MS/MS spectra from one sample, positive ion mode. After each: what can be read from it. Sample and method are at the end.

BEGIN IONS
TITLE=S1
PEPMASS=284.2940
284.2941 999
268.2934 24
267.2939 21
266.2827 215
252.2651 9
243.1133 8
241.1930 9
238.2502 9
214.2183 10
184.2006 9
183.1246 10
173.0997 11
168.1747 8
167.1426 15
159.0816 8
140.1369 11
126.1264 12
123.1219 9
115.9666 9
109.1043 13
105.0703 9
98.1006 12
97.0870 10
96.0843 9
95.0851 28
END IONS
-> Composition C18H38NO+; not identified further. A better scan would help confirm this. Retention time: 8.5 min.

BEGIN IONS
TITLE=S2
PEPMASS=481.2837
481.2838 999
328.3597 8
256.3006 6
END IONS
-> Composition C28H43NaO3P+; not identified further. Another ion of the same compound would help confirm this. Retention time: 8.5 min.

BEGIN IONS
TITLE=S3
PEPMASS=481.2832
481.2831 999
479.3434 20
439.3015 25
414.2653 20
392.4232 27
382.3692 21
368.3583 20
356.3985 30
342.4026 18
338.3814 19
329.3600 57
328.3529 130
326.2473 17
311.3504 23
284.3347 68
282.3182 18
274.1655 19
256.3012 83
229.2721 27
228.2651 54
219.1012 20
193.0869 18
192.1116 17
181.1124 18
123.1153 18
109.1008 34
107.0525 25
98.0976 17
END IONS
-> Fragments with one fitting formula: 98.0976 C6H12N+. No confident formula. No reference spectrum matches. Retention time: 8.5 min.

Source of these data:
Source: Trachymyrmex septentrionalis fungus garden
Acquired on: maXis
Method: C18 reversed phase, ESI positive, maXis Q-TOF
Extract: dichloromethane:methanol 2:1
Material: fungus garden
Dataset: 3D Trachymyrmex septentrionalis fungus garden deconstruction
